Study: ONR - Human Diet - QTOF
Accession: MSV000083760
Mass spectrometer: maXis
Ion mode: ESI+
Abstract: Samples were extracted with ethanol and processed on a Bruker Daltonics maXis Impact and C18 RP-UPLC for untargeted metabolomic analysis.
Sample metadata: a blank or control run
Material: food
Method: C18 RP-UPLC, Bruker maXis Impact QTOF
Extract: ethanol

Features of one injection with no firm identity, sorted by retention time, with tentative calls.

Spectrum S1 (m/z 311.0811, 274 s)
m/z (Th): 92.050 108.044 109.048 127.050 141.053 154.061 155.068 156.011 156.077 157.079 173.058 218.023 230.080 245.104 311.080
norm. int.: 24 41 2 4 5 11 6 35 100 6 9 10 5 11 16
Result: Likely Sulfadimethoxine, COc1cc(NS(=O)(=O)c2ccc(N)cc2)nc(OC)n1 (C12H14N4O4S, [M+H]+).
Assigned peaks: m/z 311.080 precursor; m/z 245.104 C12H13N4O2+ loss of H2O2S; m/z 218.023 C6H8N3O4S+ (*S(=O)(=O)Nc1cc(OC)nc(OC)n1); m/z 156.077 C6H10N3O2+ (*Nc1cc(OC)nc(OC)n1); m/z 156.011 C6H6NO2S+ (*S(=O)(=O)c1ccc(N)cc1); m/z 154.061 C6H8N3O2+ (*Nc1cc(OC)nc(OC)n1); m/z 108.044 C6H6NO+; m/z 92.050 C6H6N+ (*c1ccc(N)cc1)
Candidates for C12H14N4O4S [M+H]+, with the chance of each: Sulfadimethoxine, COc1cc(NS(=O)(=O)c2ccc(N)cc2)nc(OC)n1, p=79%; sulphamoprine, COc1cc(OC)nc(NS(=O)(=O)c2ccc(N)cc2)n1, p=9%; Sulfadoxine, COc1ncnc(NS(=O)(=O)c2ccc(N)cc2)c1OC, p=5%; none of these, p=7%

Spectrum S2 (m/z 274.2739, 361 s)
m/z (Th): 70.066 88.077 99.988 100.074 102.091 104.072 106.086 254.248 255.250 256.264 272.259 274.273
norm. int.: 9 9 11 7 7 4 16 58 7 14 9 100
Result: Composition C16H36NO2+; not identified further.

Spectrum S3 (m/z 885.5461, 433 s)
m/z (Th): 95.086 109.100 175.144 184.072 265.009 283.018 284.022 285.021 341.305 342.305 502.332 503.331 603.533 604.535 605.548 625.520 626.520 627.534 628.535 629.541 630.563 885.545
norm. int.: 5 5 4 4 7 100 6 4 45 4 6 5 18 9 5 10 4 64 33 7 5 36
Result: Composition C45H83NaO13P+; not identified further.
Assigned peaks: m/z 885.545 precursor; m/z 625.520 C41H69O4+; m/z 605.548 C37H74NaO4+; m/z 341.305 C21H41O3+; m/z 265.009 C6H11NaO8P+; m/z 109.100 C8H13+; m/z 95.086 C7H11+

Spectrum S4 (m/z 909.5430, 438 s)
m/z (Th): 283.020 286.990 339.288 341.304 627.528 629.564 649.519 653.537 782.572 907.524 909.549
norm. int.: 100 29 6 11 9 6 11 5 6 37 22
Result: Likely formula C47H83O13P ([M+Na]+, ion C47H83NaO13P+).
Assigned peaks: m/z 909.549 precursor; m/z 649.519 C43H69O4+; m/z 339.288 C19H40NaO3+; m/z 283.020 C6H13NaO9P+

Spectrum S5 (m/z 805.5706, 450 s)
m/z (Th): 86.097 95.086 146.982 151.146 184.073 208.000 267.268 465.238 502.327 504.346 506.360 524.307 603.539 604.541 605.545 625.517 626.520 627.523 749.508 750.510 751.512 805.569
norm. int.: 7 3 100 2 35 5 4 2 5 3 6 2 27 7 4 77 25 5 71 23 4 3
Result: Losses from the precursor: C4H8 to 749.508.

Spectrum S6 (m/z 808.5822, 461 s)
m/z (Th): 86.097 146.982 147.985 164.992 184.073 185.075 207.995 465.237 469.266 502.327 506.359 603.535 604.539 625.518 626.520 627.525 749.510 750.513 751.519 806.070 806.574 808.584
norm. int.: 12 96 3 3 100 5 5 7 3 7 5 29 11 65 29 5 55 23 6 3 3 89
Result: Composition C44H84NNaO8P+; not identified further. This scan alone may not settle the call.
Assigned peaks: m/z 808.584 precursor; m/z 749.510 C41H75NaO8P+ loss of C3H9N; m/z 603.535 C39H71O4+; m/z 502.327 C24H50NNaO6P+; m/z 465.237 C23H39NaO6P+; m/z 86.097 C5H12N+

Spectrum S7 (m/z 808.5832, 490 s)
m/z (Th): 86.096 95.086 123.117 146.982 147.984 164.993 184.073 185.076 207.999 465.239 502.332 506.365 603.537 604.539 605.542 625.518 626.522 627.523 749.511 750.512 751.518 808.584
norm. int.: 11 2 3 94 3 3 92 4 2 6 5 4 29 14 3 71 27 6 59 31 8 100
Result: Composition C44H84NNaO8P+; not identified further. Likely class: Glycerophospholipids. This scan alone may not settle the call.
Assigned peaks: m/z 808.584 precursor; m/z 749.511 C41H75NaO8P+ loss of C3H9N; m/z 603.537 C42H69NO+•; m/z 86.096 C5H12N+

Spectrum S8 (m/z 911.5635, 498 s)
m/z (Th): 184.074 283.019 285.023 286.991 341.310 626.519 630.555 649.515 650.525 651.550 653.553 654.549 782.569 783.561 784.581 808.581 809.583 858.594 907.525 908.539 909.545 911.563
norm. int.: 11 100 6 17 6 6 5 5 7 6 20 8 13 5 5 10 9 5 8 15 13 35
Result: Probably PI 38:3, C47H85O13P, as [M+Na]+.
Assigned peaks: m/z 911.563 precursor; m/z 283.019 C6H13NaO9P+

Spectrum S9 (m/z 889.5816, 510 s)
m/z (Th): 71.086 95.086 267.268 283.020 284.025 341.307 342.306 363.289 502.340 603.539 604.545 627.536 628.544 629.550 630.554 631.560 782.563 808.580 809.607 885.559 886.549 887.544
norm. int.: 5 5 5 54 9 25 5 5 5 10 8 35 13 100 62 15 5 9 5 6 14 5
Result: Likely formula C47H85O13P ([M+H]+, ion C47H86O13P+).

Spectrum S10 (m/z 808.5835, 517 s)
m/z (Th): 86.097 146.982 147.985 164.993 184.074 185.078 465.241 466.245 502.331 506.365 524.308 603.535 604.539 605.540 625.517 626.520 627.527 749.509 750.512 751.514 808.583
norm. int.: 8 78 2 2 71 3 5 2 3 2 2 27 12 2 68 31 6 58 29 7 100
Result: Best ion formula, uncertain: C44H84NNaO8P+. This scan alone may not settle the call.
Assigned peaks: m/z 808.583 precursor; m/z 749.509 C41H75NaO8P+ loss of C3H9N; m/z 603.535 C39H71O4+; m/z 86.097 C5H12N+

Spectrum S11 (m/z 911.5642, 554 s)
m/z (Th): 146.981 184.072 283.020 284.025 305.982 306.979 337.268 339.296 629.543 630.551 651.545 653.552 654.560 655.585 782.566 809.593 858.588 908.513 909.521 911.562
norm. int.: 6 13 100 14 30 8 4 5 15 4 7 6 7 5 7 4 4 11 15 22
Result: Likely formula C47H85O13P ([M+Na]+, ion C47H85NaO13P+).
Assigned peaks: m/z 911.562 precursor; m/z 655.585 C40H79O6+; m/z 653.552 C43H73O4+; m/z 651.545 C38H77NaO4P+; m/z 283.020 C6H13NaO9P+

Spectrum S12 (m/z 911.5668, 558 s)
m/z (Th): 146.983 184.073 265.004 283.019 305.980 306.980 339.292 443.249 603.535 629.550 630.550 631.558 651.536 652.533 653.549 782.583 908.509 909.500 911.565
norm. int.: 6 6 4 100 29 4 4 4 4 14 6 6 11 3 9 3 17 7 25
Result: Likely formula C47H85O13P ([M+Na]+, ion C47H85NaO13P+).
Assigned peaks: m/z 911.565 precursor; m/z 651.536 C43H71O4+; m/z 629.550 C41H73O4+; m/z 603.535 C39H71O4+; m/z 283.019 C6H13NaO9P+

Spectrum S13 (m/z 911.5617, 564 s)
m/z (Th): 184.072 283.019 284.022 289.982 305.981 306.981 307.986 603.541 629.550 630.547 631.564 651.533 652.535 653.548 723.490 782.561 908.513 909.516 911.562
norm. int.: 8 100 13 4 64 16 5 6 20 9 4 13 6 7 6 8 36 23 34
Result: Likely formula C47H85O13P ([M+Na]+, ion C47H85NaO13P+).

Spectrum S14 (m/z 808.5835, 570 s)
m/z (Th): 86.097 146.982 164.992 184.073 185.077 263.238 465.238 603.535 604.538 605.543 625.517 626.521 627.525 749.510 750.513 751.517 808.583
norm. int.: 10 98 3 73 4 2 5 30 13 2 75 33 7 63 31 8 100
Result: Best ion formula, uncertain: C44H84NNaO8P+. This scan alone may not settle the call.
Assigned peaks: m/z 808.583 precursor; m/z 749.510 C41H75NaO8P+ loss of C3H9N; m/z 603.535 C39H71O4+; m/z 465.238 C23H39NaO6P+; m/z 86.097 C5H12N+

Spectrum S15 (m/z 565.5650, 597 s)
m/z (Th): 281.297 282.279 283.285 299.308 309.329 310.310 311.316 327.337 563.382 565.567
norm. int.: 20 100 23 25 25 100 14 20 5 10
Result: Best ion formula, uncertain: C36H73N2O2+. This spectrum alone may not be enough to confirm it.
Assigned peaks: m/z 565.567 precursor; m/z 327.337 C20H43N2O+; m/z 310.310 C20H40NO+; m/z 282.279 C18H36NO+
Candidates for C36H72N2O2 [M+H]+, with the chance of each: N-[2-(hexadecanoylamino)ethyl]octadecanamide, CCCCCCCCCCCCCCCCCC(=O)NCCNC(=O)CCCCCCCCCCCCCCC, p=7%; CCCCCCCCCCCCCCCC(=O)NCCN(CC)C(=O)CCCCCCCCCCCCCCC (in silico), p=3%; none of these, p=90%

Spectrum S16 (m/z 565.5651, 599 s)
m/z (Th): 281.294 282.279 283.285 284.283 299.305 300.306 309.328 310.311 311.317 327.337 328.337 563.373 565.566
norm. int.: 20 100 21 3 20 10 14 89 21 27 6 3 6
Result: Tentatively N-[2-(hexadecanoylamino)ethyl]octadecanamide, CCCCCCCCCCCCCCCCCC(=O)NCCNC(=O)CCCCCCCCCCCCCCC or a related isomer (C36H72N2O2, [M+H]+).
Assigned peaks: m/z 565.566 precursor; m/z 327.337 C20H43N2O+; m/z 310.311 C20H40NO+; m/z 299.305 C18H39N2O+; m/z 282.279 C18H36NO+
Candidates for C36H72N2O2 [M+H]+, with the chance of each: N-[2-(hexadecanoylamino)ethyl]octadecanamide, CCCCCCCCCCCCCCCCCC(=O)NCCNC(=O)CCCCCCCCCCCCCCC, p=46%; none of these, p=54%

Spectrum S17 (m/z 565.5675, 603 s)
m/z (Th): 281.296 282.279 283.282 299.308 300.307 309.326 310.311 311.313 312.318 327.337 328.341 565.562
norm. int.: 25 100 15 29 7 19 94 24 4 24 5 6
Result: Tentatively N-[2-(hexadecanoylamino)ethyl]octadecanamide, CCCCCCCCCCCCCCCCCC(=O)NCCNC(=O)CCCCCCCCCCCCCCC or a related isomer (C36H72N2O2, [M+H]+).
Assigned peaks: m/z 565.562 precursor; m/z 327.337 C20H43N2O+; m/z 310.311 C20H40NO+; m/z 309.326 C20H41N2+; m/z 282.279 C18H36NO+
Candidates for C36H72N2O2 [M+H]+, with the chance of each: N-[2-(hexadecanoylamino)ethyl]octadecanamide, CCCCCCCCCCCCCCCCCC(=O)NCCNC(=O)CCCCCCCCCCCCCCC, p=46%; none of these, p=54%

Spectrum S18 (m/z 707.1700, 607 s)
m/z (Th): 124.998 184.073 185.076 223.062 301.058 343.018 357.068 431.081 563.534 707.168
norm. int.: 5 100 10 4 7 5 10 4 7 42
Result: Reads as siloxane background ion. This scan alone may not settle the call.

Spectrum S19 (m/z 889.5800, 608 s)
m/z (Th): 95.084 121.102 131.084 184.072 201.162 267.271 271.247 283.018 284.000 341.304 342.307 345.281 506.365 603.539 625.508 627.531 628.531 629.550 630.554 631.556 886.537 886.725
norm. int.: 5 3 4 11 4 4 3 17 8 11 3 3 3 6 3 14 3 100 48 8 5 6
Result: Probably PI 38:3, C47H85O13P, as [M+H]+. This scan alone may not settle the call.
Assigned peaks: m/z 629.550 C41H73O4+; m/z 341.304 C21H41O3+

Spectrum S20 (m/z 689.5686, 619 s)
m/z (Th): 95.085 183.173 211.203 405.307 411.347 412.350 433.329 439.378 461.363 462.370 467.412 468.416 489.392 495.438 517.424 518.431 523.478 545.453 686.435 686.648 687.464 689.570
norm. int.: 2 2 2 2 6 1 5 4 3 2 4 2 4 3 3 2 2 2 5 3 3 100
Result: Best ion formula, uncertain: C41H78NaO6+.

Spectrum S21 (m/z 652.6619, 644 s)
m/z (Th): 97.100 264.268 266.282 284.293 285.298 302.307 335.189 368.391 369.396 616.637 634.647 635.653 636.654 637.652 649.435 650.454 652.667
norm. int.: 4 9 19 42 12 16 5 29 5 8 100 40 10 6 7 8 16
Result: Composition C42H86NO3+; not identified further.

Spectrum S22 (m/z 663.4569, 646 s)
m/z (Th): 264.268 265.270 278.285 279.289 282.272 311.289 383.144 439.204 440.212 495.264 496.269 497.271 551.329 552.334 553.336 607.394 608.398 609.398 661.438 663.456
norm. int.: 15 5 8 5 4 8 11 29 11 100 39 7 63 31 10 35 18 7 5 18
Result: Composition C42H64O4P+; not identified further.
